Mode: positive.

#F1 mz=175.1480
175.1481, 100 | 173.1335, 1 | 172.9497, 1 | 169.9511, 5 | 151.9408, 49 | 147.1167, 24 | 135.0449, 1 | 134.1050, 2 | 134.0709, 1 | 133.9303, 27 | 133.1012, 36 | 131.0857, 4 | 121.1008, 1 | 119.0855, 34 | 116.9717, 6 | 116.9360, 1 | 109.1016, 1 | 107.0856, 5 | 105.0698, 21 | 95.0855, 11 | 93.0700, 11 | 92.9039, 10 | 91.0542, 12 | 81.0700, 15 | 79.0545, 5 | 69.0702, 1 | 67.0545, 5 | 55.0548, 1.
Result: The ion is C13H19+. Estimated probability 1.00. RT = 7.9 min.
Annotated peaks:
67.0545 C5H7+
79.0545 C6H7+ (loss of C7H12)
81.0700 C6H9+ (loss of C7H10)
91.0542 C7H7+ (loss of C6H12)
93.0700 C7H9+ (loss of C6H10)
95.0855 C7H11+ (loss of C6H8)
105.0698 C8H9+ (loss of C5H10)
107.0856 C8H11+ (loss of C5H8)
119.0855 C9H11+ (loss of C4H8)
131.0857 C10H11+ (loss of C3H8)
133.1012 C10H13+ (loss of C3H6)
147.1167 C11H15+ (loss of C2H4)
175.1481 precursor

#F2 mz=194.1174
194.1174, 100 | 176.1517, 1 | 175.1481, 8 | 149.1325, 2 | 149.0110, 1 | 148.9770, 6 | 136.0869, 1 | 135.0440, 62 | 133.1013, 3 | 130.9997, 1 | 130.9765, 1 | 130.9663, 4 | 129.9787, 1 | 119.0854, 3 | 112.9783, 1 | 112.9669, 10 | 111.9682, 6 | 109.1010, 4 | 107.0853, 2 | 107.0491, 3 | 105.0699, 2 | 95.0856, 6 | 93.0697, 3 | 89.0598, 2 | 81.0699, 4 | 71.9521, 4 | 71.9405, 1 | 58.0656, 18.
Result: Likely formula C11H16NO2 ([M]+, ion C11H16NO2+). Estimated probability 0.71. RT = 7.9 min.
Annotated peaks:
58.0656 C3H8N+
81.0699 C6H9+
93.0697 C7H9+
95.0856 C7H11+ (loss of C4H5NO2)
107.0491 C7H7O+ (loss of C4H9NO)
109.1010 C8H13+ (loss of C3H3NO2)
119.0854 C9H11+ (loss of C2H5NO2)
133.1013 C10H13+ (loss of CH3NO2)
135.0440 C8H7O2+ (loss of C3H9N)
194.1174 precursor
Ranked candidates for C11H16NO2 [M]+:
(4-carboxyphenyl)methyl-trimethylazanium, C[N+](C)(C)Cc1ccc(C(=O)O)cc1 (53%)
none of these (47%)

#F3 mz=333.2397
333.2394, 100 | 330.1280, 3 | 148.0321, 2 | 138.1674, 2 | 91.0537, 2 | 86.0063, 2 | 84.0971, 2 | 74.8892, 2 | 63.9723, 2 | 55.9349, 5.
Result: The ion is C19H34NaO3+. Another ion of the same compound would help confirm this. RT = 7.8 min

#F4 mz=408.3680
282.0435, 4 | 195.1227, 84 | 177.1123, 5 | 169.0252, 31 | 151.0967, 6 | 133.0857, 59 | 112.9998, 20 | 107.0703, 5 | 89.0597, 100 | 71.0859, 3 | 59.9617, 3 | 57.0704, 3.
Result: Ion formula probably C22H50NO5+. Estimated probability 0.66. RT = 7.8 min.
Annotated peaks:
107.0703 C4H11O3+
151.0967 C6H15O4+
195.1227 C8H19O5+
Ranked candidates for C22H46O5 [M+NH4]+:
2-[2-[2-(2-tetradecoxyethoxy)ethoxy]ethoxy]ethanol, CCCCCCCCCCCCCCOCCOCCOCCOCCO (28%)
CCCCCCCCCCCCC(C)OCCOCCOCCOCCO (in silico) (3%)
none of these (69%)

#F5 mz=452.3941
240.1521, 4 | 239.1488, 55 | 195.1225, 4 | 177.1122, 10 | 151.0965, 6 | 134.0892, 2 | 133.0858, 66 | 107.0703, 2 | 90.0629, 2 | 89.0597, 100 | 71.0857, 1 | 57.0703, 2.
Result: [M+NH4]+ of C24H50O6; probably CCCCCCCCCCCCCCOCCOCCOCCOCCOCCO or a near isomer. Estimated probability 0.75. RT = 7.8 min.
Annotated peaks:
151.0965 C6H15O4+
239.1488 C10H23O6+
Ranked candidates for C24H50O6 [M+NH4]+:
CCCCCCCCCCCCCCOCCOCCOCCOCCOCCO (75%)
none of these (25%)

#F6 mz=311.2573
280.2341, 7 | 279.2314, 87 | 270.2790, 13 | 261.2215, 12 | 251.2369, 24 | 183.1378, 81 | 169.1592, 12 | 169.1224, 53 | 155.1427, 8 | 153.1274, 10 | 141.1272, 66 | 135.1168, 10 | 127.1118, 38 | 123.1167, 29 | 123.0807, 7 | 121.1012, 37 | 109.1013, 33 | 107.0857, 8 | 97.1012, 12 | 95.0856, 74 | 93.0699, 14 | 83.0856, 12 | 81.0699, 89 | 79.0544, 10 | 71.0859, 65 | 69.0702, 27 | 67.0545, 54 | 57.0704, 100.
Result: Likely the lipid FA 18:2;O methyl ester (C19H34O3, [M+H]+). Estimated probability 0.75. RT = 7.8 min.
Annotated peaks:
57.0704 C4H9+
67.0545 C5H7+
69.0702 C5H9+
71.0859 C5H11+
79.0544 C6H7+
81.0699 C6H9+
83.0856 C6H11+
93.0699 C7H9+
95.0856 C7H11+
97.1012 C7H13+
107.0857 C8H11+
109.1013 C8H13+
121.1012 C9H13+
123.0807 C8H11O+
123.1167 C9H15+
127.1118 C8H15O+
135.1168 C10H15+
141.1272 C9H17O+
153.1274 C10H17O+
155.1427 C10H19O+
169.1224 C10H17O2+
169.1592 C11H21O+
183.1378 C11H19O2+
251.2369 C17H31O+ (loss of C2H4O2)
261.2215 C18H29O+ (loss of CH6O2)
279.2314 C18H31O2+ (loss of CH4O)

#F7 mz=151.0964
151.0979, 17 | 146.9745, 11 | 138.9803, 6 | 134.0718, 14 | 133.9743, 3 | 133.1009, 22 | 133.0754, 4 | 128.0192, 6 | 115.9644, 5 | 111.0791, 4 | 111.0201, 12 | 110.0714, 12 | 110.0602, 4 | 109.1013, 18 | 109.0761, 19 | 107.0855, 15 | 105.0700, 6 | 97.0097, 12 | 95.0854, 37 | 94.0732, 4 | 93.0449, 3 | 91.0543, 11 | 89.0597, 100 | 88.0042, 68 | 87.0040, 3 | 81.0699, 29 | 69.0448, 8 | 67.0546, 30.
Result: Likely Triethylene glycol, OCCOCCOCCO (C6H14O4, [M+H]+). RT = 7.8 min

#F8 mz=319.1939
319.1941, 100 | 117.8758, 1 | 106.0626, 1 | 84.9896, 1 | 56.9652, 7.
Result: Likely calcium adduct ion: CaC18H31O2+. A better scan would help confirm this. Estimated probability 0.74. RT = 7.9 min

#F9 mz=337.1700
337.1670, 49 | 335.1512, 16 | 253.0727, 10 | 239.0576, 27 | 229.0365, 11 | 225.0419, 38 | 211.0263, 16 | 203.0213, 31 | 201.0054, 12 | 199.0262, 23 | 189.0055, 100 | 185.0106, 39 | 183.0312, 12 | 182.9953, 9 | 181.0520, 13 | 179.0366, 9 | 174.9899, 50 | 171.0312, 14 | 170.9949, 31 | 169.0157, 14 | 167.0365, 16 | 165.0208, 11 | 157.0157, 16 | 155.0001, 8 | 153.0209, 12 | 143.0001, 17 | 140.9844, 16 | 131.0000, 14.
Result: Likely nickel adduct ion: NiC15H35O2S+. Estimated probability 0.66. RT = 7.9 min

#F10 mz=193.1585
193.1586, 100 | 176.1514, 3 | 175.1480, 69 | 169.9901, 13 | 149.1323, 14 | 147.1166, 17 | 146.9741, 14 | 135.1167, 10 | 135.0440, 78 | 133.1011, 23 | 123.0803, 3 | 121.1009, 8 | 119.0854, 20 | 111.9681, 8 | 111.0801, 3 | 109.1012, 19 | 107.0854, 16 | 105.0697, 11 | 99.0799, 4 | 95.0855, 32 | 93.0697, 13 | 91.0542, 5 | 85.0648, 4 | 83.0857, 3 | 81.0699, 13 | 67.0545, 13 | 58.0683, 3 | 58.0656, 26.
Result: Likely formula C13H20O ([M+H]+, ion C13H21O+). Estimated probability 0.80. RT = 7.9 min.
Annotated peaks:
67.0545 C5H7+
81.0699 C6H9+
83.0857 C6H11+
85.0648 C5H9O+
91.0542 C7H7+
93.0697 C7H9+
95.0855 C7H11+ (loss of C6H10O)
99.0799 C6H11O+ (loss of C7H10)
105.0697 C8H9+ (loss of C5H12O)
107.0854 C8H11+ (loss of C5H10O)
109.1012 C8H13+ (loss of C5H8O)
111.0801 C7H11O+ (loss of C6H10)
119.0854 C9H11+ (loss of C4H10O)
121.1009 C9H13+ (loss of C4H8O)
123.0803 C8H11O+ (loss of C5H10)
133.1011 C10H13+ (loss of C3H8O)
135.1167 C10H15+ (loss of C3H6O)
147.1166 C11H15+ (loss of C2H6O)
149.1323 C11H17+ (loss of C2H4O)
175.1480 C13H19+ (loss of H2O)
193.1586 precursor

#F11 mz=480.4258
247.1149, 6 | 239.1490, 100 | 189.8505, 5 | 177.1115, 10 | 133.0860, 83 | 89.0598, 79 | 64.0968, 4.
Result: Tentatively 2-[2-[2-[2-(2-hexadecoxyethoxy)ethoxy]ethoxy]ethoxy]ethanol, CCCCCCCCCCCCCCCCOCCOCCOCCOCCOCCO or a related isomer (C26H54O6, [M+NH4]+). Estimated probability 0.55. RT = 7.8 min.
Annotated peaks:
239.1490 C10H23O6+
Ranked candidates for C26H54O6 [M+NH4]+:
2-[2-[2-[2-(2-hexadecoxyethoxy)ethoxy]ethoxy]ethoxy]ethanol, CCCCCCCCCCCCCCCCOCCOCCOCCOCCOCCO (55%)
CCCCCCCCCCCCCCC(C)OCCOCCOCCOCCOCCO (in silico) (4%)
none of these (41%)

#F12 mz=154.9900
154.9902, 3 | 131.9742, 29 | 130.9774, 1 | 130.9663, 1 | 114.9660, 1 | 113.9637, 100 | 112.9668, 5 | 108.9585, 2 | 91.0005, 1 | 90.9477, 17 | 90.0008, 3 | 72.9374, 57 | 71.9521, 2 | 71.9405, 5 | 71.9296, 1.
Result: Reads as inorganic or metal-containing ion. Estimated probability 0.80. RT = 7.8 min

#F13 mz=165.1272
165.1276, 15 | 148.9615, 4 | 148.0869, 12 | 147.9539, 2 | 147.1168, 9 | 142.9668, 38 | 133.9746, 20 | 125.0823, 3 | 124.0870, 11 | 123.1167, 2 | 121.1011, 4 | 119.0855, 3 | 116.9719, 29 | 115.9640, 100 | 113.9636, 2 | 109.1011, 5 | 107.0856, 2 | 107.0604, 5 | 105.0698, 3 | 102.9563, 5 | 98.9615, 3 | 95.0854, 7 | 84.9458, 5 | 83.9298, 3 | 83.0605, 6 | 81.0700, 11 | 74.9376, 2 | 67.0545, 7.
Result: Ion formula probably C11H17O+. Much of the strong signal is not assigned to this ion. RT = 7.9 min

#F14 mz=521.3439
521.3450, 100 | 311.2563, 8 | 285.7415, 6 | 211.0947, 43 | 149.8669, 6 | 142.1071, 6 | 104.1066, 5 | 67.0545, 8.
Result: Ion formula probably C28H50NaO7+. Estimated probability 0.51. RT = 7.9 min.
Annotated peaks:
67.0545 C5H7+
211.0947 C9H16NaO4+
311.2563 C17H36NaO3+
521.3450 precursor

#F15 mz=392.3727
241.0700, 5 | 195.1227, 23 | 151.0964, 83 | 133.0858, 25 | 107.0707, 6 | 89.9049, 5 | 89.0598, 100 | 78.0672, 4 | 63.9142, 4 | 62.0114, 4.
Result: Small ions: 151.0964 C6H15O4+, 133.0858 C6H13O3+, 107.0707 C4H11O3+, 89.0598 C4H9O2+. RT = 7.8 min

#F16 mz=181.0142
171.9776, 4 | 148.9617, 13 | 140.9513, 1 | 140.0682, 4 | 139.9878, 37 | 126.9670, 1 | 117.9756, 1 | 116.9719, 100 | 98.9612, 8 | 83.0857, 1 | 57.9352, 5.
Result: Reads as inorganic or metal-containing ion. Estimated probability 0.80. RT = 7.8 min

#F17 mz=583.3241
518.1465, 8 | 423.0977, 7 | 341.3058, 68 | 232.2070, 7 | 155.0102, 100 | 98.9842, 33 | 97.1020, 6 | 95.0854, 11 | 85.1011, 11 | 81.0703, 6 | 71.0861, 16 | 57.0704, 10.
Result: Likely the lipid LPI 18:0 (C27H53O12P, [M+H-H2O]+). Estimated probability 0.82. RT = 7.9 min.
Annotated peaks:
57.0704 C4H9+
71.0861 C5H11+
81.0703 C6H9+
85.1011 C6H13+
95.0854 C7H11+
97.1020 C7H13+
98.9842 H4O4P+
155.0102 C3H8O5P+
341.3058 C21H41O3+

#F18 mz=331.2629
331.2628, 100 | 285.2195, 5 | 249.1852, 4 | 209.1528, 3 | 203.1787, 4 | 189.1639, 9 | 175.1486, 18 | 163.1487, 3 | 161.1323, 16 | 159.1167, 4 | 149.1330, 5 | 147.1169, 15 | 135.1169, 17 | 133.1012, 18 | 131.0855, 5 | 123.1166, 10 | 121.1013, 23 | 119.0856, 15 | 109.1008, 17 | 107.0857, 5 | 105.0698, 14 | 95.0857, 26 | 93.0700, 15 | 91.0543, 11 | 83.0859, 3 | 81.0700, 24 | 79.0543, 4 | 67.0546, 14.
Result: A weak lead: FA 22:4;O, C22H36O3, [M+H-H2O]+. Estimated probability 0.83. RT = 7.9 min.
Annotated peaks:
67.0546 C5H7+
79.0543 C6H7+
81.0700 C6H9+
83.0859 C6H11+
91.0543 C7H7+
93.0700 C7H9+
95.0857 C7H11+
105.0698 C8H9+
107.0857 C8H11+
109.1008 C8H13+
119.0856 C9H11+
121.1013 C9H13+
123.1166 C9H15+
131.0855 C10H11+
133.1012 C10H13+
135.1169 C10H15+
147.1169 C11H15+
149.1330 C11H17+
159.1167 C12H15+
161.1323 C12H17+
163.1487 C12H19+
175.1486 C13H19+
189.1639 C14H21+
203.1787 C15H23+
209.1528 C13H21O2+
249.1852 C16H25O2+ (loss of C6H10)
331.2628 precursor

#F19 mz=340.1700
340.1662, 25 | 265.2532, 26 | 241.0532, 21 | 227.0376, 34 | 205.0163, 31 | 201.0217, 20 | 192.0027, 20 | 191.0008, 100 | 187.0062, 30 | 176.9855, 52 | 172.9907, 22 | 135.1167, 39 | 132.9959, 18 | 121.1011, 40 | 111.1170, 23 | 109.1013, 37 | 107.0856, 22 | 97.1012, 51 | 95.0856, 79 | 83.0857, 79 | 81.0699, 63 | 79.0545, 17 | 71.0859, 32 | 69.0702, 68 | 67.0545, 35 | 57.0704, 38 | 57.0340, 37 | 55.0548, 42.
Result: Small ions: 135.1167 C10H15+, 121.1011 C9H13+, 111.1170 C8H15+, 109.1013 C8H13+, 107.0856 C8H11+, 97.1012 C7H13+, 95.0856 C7H11+, 83.0857 C6H11+, 81.0699 C6H9+, 79.0545 C6H7+, 71.0859 C5H11+, 69.0702 C5H9+, 67.0545 C5H7+, 57.0704 C4H9+, 57.0340 C3H5O+, 55.0548 C4H7+. RT = 7.9 min

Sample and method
Organism or sample type: Mus musculus
Mass spectrometer: Q Exactive
Preparation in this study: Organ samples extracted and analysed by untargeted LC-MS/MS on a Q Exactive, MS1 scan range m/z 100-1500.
Material: thymus
Sex: female
Title: ABX 3D Mouse Plates 22-28
Accession: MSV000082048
